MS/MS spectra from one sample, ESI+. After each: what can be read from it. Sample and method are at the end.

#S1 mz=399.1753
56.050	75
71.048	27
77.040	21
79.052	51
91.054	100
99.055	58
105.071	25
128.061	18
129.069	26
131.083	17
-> By mass alone: 56.050 C3H6N+. Formula: undetermined. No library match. Observed at 36 s.

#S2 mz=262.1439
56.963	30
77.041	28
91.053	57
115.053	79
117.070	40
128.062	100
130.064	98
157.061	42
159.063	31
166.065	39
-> C15H20NO3+; most likely C15H19NO3 as [M+H]+. No structure assigned. (p = 0.74). Observed at 37 s.
Fragment ions: 91.053 C7H7+ loss of C8H13NO3 | 115.053 C9H7+ loss of C6H13NO3 | 117.070 C9H9+ loss of C6H11NO3 | 130.064 C9H8N+ loss of C6H12O3 | 166.065 C12H8N+ loss of C3H12O3

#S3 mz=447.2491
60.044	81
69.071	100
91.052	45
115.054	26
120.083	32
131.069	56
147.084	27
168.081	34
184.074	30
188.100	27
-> By mass alone: 115.054 C9H7+, 69.071 C5H9+, 60.044 C2H6NO+. Tentative formulas, best first: C21H39N2O6S+ (87% of fragment height). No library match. Observed at 101 s.

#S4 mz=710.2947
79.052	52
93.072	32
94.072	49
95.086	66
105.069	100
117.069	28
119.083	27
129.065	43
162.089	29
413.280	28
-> By mass alone: 95.086 C7H11+. Formula: undetermined. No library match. Observed at 144 s.

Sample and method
Sample origin: Antarctic bacteria
MS platform: Agilent QTOF
Preparation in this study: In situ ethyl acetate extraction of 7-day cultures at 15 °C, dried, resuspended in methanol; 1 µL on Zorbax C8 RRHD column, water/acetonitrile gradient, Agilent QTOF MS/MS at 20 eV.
Sample metadata: medium: ES
Dataset: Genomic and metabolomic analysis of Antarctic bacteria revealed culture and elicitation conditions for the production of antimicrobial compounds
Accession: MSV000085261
